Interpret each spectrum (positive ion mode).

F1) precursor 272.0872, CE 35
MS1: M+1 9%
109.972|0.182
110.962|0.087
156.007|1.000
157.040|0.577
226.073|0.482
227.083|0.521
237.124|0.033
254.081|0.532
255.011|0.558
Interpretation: The ion is C10H14N3O6+. A better scan would help confirm this. Some main peaks are unassigned, so the spectrum may be mixed. Observed at 13.8 min.

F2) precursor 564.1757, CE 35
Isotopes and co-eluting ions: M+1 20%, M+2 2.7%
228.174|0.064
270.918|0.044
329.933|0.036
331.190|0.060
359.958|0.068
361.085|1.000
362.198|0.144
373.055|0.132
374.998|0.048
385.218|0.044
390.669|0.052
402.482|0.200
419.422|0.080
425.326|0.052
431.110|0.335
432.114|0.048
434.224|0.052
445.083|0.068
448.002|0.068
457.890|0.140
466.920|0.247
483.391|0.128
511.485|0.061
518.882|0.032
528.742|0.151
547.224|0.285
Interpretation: Formula: undetermined. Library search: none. Observed at 14.5 min.

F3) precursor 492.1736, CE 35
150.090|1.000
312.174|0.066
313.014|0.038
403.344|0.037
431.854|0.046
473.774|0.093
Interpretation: [M+H]+ of C24H24F3N3O5; best candidate, uncertain: CCn1cc(C(=O)O)c(=O)c2cc(F)c(N3CCN(c4ccccc4OC)CC3)c(OC(F)F)c21. Observed at 15.0 min.
Chance of each structure for C24H24F3N3O5 [M+H]+: CCn1cc(C(=O)O)c(=O)c2cc(F)c(N3CCN(c4ccccc4OC)CC3)c(OC(F)F)c21, p=58%; other, p=42%

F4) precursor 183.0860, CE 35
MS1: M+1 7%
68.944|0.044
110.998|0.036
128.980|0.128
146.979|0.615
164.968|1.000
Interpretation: Best ion formula, uncertain: C6H15O6+. Some main peaks are unassigned, so the spectrum may be mixed. Observed at 13.8 min.

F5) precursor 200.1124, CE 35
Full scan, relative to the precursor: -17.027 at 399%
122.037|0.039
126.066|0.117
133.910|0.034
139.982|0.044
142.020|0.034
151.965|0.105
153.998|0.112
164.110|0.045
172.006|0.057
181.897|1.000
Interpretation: Best ion formula, uncertain: C6H18NO6+. This ion alone may not settle the call. Some main peaks are unassigned, so the spectrum may be mixed. Observed at 14.8 min.

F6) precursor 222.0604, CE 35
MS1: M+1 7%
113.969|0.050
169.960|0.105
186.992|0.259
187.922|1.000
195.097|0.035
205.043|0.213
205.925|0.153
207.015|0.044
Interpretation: Best ion formula, uncertain: C7H12NO7+. A better scan would help confirm this. Some main peaks are unassigned, so the spectrum may be mixed. Observed at 14.5 min.

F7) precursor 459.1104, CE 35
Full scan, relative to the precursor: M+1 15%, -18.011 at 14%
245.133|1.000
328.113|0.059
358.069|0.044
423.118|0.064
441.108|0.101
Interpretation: Tentative formulas, best first: C23H23O8S+ 0.09. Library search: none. Observed at 13.9 min.

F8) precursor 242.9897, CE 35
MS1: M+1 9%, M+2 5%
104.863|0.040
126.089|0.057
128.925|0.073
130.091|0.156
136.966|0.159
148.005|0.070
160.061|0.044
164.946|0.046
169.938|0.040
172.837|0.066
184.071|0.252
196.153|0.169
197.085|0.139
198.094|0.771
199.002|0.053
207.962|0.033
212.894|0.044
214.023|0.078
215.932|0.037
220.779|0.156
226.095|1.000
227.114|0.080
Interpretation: Best ion formula, uncertain: C7H8KO7+. This ion alone may not settle the call. Some main peaks are unassigned, so the spectrum may be mixed. Observed at 14.6 min.

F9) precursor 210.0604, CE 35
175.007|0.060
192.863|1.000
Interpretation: The ion is C6H12NO7+. A better scan would help confirm this. Some main peaks are unassigned, so the spectrum may be mixed. Observed at 15.1 min.

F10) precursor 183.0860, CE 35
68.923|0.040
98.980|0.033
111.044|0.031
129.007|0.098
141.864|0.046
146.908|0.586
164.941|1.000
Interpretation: Best ion formula, uncertain: C6H15O6+. Some main peaks are unassigned, so the spectrum may be mixed. The spectrum may be mixed. Observed at 14.9 min.

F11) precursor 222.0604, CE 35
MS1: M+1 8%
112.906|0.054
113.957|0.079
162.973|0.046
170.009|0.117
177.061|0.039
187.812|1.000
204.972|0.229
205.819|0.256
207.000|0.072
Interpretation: Best ion formula, uncertain: C7H12NO7+. A better scan would help confirm this. Some main peaks are unassigned, so the spectrum may be mixed. Observed at 14.5 min.

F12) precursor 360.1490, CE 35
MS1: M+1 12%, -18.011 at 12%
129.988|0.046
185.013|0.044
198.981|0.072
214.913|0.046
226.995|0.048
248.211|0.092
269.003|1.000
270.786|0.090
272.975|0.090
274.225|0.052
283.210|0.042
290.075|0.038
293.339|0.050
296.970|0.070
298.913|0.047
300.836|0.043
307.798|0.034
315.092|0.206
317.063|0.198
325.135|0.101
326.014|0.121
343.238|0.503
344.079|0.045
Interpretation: Best ion formula, uncertain: C12H26NO11+. A better scan would help confirm this. Some main peaks are unassigned, so the spectrum may be mixed. Observed at 14.4 min.

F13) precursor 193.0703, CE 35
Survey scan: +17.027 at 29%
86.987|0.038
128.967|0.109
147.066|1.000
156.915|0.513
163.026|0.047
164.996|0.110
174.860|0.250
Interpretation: Best ion formula, uncertain: C7H13O6+. Observed at 15.1 min.
Peak assignments: 147.066 C6H11O4+

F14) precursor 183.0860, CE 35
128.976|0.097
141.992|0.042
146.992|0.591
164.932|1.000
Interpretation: Best ion formula, uncertain: C6H15O6+. A better scan would help confirm this. Some main peaks are unassigned, so the spectrum may be mixed. The spectrum may be mixed. Observed at 14.3 min.

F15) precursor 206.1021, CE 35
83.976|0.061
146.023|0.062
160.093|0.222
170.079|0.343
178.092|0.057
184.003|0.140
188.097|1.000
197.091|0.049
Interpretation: Best ion formula, uncertain: C8H16NO5+. Some main peaks are unassigned, so the spectrum may be mixed. Observed at 14.5 min.

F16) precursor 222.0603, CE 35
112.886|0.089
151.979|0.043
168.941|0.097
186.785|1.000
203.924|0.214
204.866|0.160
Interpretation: Best ion formula, uncertain: C7H12NO7+. A better scan would help confirm this. Some main peaks are unassigned, so the spectrum may be mixed. Observed at 14.3 min.

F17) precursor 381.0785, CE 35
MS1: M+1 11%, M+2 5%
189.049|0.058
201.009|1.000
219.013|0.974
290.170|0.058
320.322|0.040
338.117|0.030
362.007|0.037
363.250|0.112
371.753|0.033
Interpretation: Best ion formula, uncertain: C15H18NaO10+. A better scan would help confirm this. Some main peaks are unassigned, so the spectrum may be mixed. Observed at 13.8 min.

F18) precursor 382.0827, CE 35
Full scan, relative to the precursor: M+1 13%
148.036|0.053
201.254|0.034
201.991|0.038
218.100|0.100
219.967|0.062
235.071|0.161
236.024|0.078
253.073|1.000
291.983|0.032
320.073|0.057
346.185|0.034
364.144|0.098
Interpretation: Tentative formulas, best first: C17H17N3NaO4S+ 0.11. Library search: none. Observed at 14.6 min.

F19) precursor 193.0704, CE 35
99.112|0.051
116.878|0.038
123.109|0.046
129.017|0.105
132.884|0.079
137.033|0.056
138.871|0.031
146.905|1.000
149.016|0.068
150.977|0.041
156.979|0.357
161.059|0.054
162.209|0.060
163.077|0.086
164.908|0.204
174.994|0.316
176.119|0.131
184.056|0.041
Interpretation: Best ion formula, uncertain: C7H13O6+. A better scan would help confirm this. Some main peaks are unassigned, so the spectrum may be mixed. The spectrum may be mixed. Observed at 14.5 min.

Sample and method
Listed for the study as a whole: Petroselinum crispum, blank sample
Mass spectrometer: LTQ-FT (Thermo Fisher Scientific)
This injection: treatment: greenhouse grown, 34S labeled; tissue: shoot; organism: Petroselinum crispum
Study: LC-MS analysis of parsley
Repository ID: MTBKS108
